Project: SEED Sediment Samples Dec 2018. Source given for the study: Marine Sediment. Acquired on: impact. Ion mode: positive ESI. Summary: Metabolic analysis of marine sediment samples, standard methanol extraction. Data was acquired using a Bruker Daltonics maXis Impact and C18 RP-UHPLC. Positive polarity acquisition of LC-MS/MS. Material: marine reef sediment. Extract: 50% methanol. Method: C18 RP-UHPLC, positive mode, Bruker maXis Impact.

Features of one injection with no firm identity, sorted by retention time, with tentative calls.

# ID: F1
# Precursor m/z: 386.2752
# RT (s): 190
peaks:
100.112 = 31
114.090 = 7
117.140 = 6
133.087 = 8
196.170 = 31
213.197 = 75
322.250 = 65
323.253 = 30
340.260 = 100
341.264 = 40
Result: By mass alone: 133.087 C6H13O3+, 100.112 C6H14N+.

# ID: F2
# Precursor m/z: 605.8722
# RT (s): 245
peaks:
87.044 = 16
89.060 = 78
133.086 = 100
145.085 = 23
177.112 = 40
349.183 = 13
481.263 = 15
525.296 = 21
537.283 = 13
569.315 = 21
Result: By mass alone: 133.086 C6H13O3+, 87.044 C4H7O2+. Possible markers: 133.086 (polyethylene glycol unit).

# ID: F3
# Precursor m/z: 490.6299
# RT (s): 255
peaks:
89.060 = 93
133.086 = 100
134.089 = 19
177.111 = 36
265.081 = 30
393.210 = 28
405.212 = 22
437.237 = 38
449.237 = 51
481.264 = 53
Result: By mass alone: 133.086 C6H13O3+, 89.060 C4H9O2+. Possible markers: 133.086 (polyethylene glycol unit), 89.060 (polyethylene glycol unit).

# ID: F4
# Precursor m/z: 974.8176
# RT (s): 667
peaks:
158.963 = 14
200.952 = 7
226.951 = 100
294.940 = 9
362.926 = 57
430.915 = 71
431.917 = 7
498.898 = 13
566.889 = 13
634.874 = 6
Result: Reads as salt cluster ion (C14H14O28Na15+). Confidence 0.65.
